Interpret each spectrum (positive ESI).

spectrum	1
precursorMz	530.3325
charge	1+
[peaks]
[81.0701]=0.221 "C6H9+"
[93.0699]=0.220 "C7H9+"
[95.0491]=0.213 "C6H7O+"
[95.0855]=0.286 "C7H11+"
[105.0702]=0.230 "C8H9+"
[107.0855]=0.242 "C8H11+"
[109.0649]=0.279 "C7H9O+"
[119.0856]=0.292 "C9H11+"
[121.1014]=0.216 "C9H13+"
[133.1012]=0.259 "C10H13+"
[135.0806]=0.281 "C9H11O+"
[395.2213]=0.212
[399.2555]=0.301
[413.2351]=0.381
[427.2493]=0.629 "C26H35O5+"
[445.2606]=1.000
[463.2752]=0.370
[477.2873]=0.237
END
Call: Likely formula C27H44O9 ([M+NH4]+, ion C27H48NO9+). RT 9.6 min.

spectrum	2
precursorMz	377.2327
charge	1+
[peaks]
[81.0701]=0.356 "C6H9+"
[93.0700]=0.365 "C7H9+"
[95.0856]=1.000 "C7H11+"
[107.0856]=0.388 "C8H11+"
[109.0649]=0.379 "C7H9O+"
[119.0857]=0.408 "C9H11+"
[121.1012]=0.336 "C9H13+"
[123.0806]=0.430 "C8H11O+"
[133.1012]=0.393 "C10H13+"
[135.0804]=0.322 "C9H11O+"
[145.1013]=0.368 "C11H13+"
[197.1328]=0.332 "C15H17+"
[225.1280]=0.352
[257.1549]=0.329
[267.1390]=0.423
[285.1497]=0.456
[299.1653]=0.376 "C19H23O3+"
[345.1708]=0.395
END
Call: Likely formula C22H32O5 ([M+H]+, ion C22H33O5+). RT 9.9 min.
Candidates for C22H32O5 [M+H]+, with the chance of each: COC1=CC(C)C2CC3OC(OC)CC4C(C)C(=O)CC(C2(C)C1=O)C34C: 6% | COC1(C)CCC=C(C)CCC2=C(C)C(=O)OC2C=C(C)CCC1OC=O: 4% | other: 90%

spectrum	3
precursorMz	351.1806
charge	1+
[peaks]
[81.0701]=0.786 "C6H9+"
[83.0493]=0.876 "C5H7O+"
[95.0856]=0.906 "C7H11+"
[107.0856]=1.000 "C8H11+"
[119.0857]=0.780 "C9H11+"
[121.1013]=0.755 "C9H13+"
[133.1013]=0.828 "C10H13+"
[145.1014]=0.832 "C11H13+"
[159.1171]=0.761 "C12H15+"
[171.1169]=0.742 "C13H15+"
[213.1276]=0.749 "C15H17O+"
[231.1382]=0.848 "C15H19O2+"
[259.1333]=0.728 "C16H19O3+"
[273.1493]=0.750 "C17H21O3+"
[301.1440]=0.873 "C18H21O4+"
[319.1541]=0.784 "C18H23O5+"
[333.2065]=0.736
[351.1803]=0.802 "C19H27O6+ precursor"
END
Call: Ion formula C19H27O6+; adduct and structure open. This scan alone may not settle the call. RT 9.7 min.

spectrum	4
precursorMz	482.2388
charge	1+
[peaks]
[93.0699]=0.214 "C7H9+"
[95.0492]=0.218 "C6H7O+"
[95.0856]=0.249 "C7H11+"
[96.0570]=0.218
[101.0598]=0.396 "C5H9O2+"
[107.0856]=0.271 "C8H11+"
[119.0856]=0.234 "C9H11+"
[133.1012]=0.227 "C10H13+"
[135.0805]=0.203 "C9H11O+"
[161.0962]=0.222 "C11H13O+"
[222.9617]=1.000
[355.1520]=0.218
[373.1628]=0.226
[387.1765]=0.238
[415.1662]=0.258
[415.2197]=0.207 "C20H33NO8+•"
[433.1796]=0.327
[447.2467]=0.269
END
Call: Ion formula probably C24H36NO9+. Another ion of the same compound would help confirm this. RT 9.2 min.

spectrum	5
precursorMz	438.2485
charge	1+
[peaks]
[81.0701]=0.453 "C6H9+"
[95.0857]=0.522 "C7H11+"
[107.0856]=0.552 "C8H11+"
[119.0857]=0.588 "C9H11+"
[121.1013]=0.501 "C9H13+"
[133.1014]=0.561 "C10H13+"
[135.0805]=0.441 "C9H11O+"
[145.1013]=0.448 "C11H13+"
[157.1015]=0.443 "C12H13+"
[311.1649]=0.561 "C20H23O3+"
[329.1757]=0.495 "C20H25O4+"
[343.1908]=0.563 "C21H27O4+"
[357.1699]=0.475 "C21H25O5+"
[371.1856]=0.749 "C22H27O5+"
[389.1981]=1.000
[403.2054]=0.551
[403.2588]=0.493
[421.2236]=0.620 "C23H33O7+"
END
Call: Likely formula C23H32O7 ([M+NH4]+, ion C23H36NO7+). RT 9.8 min.

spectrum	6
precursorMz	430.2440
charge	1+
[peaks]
[93.0699]=0.450 "C7H9+"
[119.0855]=0.484 "C9H11+"
[123.0807]=0.469 "C8H11O+"
[135.0806]=0.452 "C9H11O+"
[229.1229]=0.548 "C15H17O2+"
[233.1166]=0.525 "C14H17O3+"
[243.1385]=0.451
[271.1331]=0.760
[285.1483]=0.555 "C18H21O3+"
[289.1443]=0.561
[303.1591]=0.890 "C18H23O4+"
[321.1686]=0.468
[331.1542]=0.687 "C19H23O5+"
[335.1862]=0.491 "C19H27O5+"
[349.1651]=0.763 "C19H25O6+"
[363.1803]=0.926 "C20H27O6+"
[381.1531]=0.582
[381.1918]=1.000 "C20H29O7+"
END
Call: Likely formula C21H32O8 ([M+NH4]+, ion C21H36NO8+). RT 9.2 min.

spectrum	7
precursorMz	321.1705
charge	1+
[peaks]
[81.0701]=0.104 "C6H9+"
[107.0856]=0.048 "C8H11+"
[113.0597]=0.043 "C6H9O2+"
[119.0857]=0.048 "C9H11+"
[133.1014]=0.048 "C10H13+"
[159.1170]=0.050 "C12H15+"
[173.1328]=0.044 "C13H17+"
[187.1119]=0.041 "C13H15O+"
[195.0917]=0.145
[201.1275]=0.053 "C14H17O+"
[229.1228]=0.060 "C15H17O2+"
[243.1383]=0.053 "C16H19O2+"
[252.1132]=0.041
[261.1492]=0.055 "C16H21O3+"
[289.1436]=0.054 "C17H21O4+"
[303.1594]=0.038 "C18H23O4+"
[303.1955]=0.055
[321.1712]=1.000 "C18H25O5+ precursor"
END
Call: Ion formula C18H25O5+; adduct and structure open. RT 9.4 min.

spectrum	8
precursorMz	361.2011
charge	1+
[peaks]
[81.0701]=0.548 "C6H9+"
[93.0700]=0.526 "C7H9+"
[95.0857]=0.582 "C7H11+"
[107.0855]=0.595 "C8H11+"
[119.0855]=0.519 "C9H11+"
[133.1012]=0.513 "C10H13+"
[135.0806]=0.554 "C9H11O+"
[157.1012]=0.513 "C12H13+"
[159.1169]=0.509 "C12H15+"
[269.1546]=0.568 "C18H21O2+"
[283.1701]=0.623 "C19H23O2+"
[285.1494]=0.495 "C18H21O3+"
[299.3138]=0.952
[301.1811]=0.540 "C19H25O3+"
[311.1652]=0.585 "C20H23O3+"
[329.1758]=0.722 "C20H25O4+"
[343.1916]=0.652 "C21H27O4+"
[361.2023]=1.000 "C21H29O5+ precursor"
END
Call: Ion formula C21H29O5+; adduct and structure open. RT 9.7 min.

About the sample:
Source given for the study: environmental samples
MS platform: Q Exactive
Study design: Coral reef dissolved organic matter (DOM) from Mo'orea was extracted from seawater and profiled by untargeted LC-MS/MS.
Setting: coral reef, Mo'orea
Material: seawater DOM (PPL extract)
Method: Q Exactive LC-MS/MS, PPL extract
Title: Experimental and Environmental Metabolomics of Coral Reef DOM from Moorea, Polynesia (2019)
